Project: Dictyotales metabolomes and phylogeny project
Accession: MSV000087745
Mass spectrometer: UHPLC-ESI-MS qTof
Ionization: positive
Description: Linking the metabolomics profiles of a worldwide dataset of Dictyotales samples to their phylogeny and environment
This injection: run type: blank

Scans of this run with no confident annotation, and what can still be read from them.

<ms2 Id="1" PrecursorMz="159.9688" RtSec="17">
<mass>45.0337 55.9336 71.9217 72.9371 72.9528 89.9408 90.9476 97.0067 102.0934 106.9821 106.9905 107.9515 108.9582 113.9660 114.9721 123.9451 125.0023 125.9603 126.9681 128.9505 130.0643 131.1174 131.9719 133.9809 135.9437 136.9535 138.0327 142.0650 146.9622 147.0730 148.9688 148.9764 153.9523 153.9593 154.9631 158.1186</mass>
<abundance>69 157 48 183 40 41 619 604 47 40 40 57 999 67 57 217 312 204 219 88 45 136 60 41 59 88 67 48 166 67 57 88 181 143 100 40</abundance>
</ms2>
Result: Likely inorganic or metal-containing ion.

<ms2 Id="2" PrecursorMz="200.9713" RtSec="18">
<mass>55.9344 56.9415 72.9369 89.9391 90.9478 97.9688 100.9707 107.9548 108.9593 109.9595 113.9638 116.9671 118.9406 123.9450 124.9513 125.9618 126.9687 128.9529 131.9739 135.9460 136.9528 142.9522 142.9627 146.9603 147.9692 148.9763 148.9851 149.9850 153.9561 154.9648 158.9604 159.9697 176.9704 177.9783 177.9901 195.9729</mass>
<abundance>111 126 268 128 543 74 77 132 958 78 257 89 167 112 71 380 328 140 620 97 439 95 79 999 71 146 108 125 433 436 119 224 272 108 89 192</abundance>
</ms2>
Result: Likely inorganic or metal-containing ion.

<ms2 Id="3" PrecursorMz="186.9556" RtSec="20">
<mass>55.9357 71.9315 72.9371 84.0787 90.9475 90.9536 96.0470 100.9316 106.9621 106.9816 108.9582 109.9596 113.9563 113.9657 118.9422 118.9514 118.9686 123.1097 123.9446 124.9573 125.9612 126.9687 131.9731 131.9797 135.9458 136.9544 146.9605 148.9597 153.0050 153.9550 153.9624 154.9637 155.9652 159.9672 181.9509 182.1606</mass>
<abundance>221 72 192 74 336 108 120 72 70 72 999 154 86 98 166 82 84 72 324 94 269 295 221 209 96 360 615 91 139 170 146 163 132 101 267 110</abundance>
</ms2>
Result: Likely inorganic or metal-containing ion.

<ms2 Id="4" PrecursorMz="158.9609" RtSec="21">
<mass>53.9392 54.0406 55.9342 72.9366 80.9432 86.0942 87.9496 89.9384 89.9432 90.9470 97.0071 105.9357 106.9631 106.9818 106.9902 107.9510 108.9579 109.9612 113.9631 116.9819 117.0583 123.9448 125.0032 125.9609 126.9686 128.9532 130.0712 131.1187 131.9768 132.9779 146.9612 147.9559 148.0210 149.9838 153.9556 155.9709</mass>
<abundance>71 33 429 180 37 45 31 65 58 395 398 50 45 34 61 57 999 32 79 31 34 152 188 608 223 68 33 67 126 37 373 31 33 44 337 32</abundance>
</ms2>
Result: Likely inorganic or metal-containing ion.

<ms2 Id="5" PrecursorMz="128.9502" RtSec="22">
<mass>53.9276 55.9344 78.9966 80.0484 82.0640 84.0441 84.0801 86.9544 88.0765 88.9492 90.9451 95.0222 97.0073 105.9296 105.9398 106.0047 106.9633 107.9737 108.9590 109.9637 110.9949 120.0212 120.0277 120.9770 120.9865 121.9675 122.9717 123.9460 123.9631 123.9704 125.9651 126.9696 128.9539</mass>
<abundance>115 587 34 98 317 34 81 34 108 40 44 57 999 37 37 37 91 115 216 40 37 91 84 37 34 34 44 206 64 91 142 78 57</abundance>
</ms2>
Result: Ion formula probably C2H3Cl2O2+. Some main peaks are unassigned, so the spectrum may be mixed.

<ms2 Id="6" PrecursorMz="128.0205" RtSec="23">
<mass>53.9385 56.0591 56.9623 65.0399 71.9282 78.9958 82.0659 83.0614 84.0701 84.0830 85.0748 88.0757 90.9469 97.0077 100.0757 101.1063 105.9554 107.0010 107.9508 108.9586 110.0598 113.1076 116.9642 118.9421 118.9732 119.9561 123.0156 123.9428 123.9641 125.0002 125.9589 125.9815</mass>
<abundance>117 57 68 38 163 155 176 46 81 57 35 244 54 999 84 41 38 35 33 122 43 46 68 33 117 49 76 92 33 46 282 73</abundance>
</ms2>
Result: No confident formula. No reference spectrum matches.

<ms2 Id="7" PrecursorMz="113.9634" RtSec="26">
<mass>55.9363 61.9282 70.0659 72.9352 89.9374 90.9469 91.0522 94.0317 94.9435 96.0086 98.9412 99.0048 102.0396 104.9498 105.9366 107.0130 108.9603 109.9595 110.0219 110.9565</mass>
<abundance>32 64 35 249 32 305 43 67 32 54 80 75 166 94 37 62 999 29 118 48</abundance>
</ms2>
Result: Likely inorganic or metal-containing ion.

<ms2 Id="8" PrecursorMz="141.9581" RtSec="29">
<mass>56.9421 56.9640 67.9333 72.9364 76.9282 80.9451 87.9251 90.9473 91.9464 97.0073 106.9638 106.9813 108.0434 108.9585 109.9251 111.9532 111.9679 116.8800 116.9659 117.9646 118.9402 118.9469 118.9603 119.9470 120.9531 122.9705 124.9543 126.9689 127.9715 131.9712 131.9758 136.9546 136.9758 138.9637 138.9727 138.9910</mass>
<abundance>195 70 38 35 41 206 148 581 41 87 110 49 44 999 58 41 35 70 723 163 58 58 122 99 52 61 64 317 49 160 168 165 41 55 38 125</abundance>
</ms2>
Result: Likely inorganic or metal-containing ion.

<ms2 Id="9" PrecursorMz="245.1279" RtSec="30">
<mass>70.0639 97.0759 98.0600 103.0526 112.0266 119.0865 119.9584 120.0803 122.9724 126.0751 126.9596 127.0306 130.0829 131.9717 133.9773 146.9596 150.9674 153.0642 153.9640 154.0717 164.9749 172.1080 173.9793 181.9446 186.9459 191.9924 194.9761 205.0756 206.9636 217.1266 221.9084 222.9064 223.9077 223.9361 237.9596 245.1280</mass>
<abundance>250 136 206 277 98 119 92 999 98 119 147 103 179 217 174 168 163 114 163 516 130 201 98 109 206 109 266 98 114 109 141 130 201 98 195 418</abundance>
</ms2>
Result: The ion is C14H17N2O2+. Some main peaks are unassigned, so the spectrum may be mixed.

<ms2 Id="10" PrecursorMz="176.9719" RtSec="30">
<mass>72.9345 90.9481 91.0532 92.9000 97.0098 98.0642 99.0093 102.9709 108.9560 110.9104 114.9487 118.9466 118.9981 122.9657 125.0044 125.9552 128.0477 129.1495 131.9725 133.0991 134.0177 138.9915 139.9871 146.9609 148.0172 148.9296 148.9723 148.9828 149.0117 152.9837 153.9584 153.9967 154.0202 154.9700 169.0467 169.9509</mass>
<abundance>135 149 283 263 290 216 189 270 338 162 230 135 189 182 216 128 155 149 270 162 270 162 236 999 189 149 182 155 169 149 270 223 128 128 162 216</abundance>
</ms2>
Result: Losses from the precursor: CH2O to 146.9609, C2H2O3 to 102.9709. No confident formula. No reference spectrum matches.

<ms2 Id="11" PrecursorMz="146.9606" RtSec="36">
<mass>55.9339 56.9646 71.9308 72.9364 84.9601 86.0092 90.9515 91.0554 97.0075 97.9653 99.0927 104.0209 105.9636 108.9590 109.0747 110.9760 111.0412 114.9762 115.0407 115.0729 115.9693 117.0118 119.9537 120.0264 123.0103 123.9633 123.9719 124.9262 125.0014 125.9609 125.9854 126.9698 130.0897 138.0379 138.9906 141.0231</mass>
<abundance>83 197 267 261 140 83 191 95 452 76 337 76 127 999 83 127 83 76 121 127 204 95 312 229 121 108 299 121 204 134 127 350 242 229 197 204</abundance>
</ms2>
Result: Ion formula probably C2H5Cl2O3+. Another ion of the same compound would help confirm this. Some main peaks are unassigned, so the spectrum may be mixed.

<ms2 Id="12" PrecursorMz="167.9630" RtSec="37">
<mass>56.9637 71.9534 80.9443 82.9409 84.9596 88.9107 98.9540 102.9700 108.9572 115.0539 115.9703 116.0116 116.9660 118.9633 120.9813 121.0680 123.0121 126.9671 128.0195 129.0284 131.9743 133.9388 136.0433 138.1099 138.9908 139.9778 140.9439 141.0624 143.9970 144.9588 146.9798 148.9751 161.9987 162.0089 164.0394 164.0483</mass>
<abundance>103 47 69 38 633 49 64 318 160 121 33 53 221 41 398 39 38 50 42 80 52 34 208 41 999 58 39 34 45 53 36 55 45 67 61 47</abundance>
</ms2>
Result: Likely inorganic or metal-containing ion.

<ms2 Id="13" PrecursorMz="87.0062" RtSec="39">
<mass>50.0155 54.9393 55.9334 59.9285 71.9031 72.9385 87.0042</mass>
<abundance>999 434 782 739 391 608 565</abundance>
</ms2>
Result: Likely inorganic or metal-containing ion.

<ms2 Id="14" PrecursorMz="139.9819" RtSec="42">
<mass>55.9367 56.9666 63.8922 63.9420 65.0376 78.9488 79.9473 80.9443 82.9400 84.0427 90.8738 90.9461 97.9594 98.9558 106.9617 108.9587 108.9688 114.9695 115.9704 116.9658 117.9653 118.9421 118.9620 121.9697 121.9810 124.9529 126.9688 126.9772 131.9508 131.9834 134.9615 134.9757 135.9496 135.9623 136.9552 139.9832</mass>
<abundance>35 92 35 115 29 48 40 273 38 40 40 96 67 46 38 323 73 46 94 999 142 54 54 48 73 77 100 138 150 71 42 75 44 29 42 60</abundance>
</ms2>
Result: Likely inorganic or metal-containing ion.

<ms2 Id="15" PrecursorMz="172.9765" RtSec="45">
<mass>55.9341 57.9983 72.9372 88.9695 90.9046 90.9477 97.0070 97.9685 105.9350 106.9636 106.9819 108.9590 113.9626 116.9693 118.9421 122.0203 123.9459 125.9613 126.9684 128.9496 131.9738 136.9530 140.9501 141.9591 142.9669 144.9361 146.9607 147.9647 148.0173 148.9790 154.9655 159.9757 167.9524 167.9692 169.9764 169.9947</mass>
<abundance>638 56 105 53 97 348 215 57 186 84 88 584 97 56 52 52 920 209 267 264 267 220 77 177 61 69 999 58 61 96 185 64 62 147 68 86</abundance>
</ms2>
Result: Likely inorganic or metal-containing ion.

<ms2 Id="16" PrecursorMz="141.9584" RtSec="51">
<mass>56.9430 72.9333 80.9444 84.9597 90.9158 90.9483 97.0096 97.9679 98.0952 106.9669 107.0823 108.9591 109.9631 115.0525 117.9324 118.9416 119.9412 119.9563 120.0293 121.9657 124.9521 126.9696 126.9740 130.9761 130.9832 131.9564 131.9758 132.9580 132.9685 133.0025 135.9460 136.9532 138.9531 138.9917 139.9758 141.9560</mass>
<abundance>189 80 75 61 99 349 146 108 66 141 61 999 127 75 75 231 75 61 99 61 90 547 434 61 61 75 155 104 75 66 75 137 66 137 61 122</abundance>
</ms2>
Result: Likely inorganic or metal-containing ion.
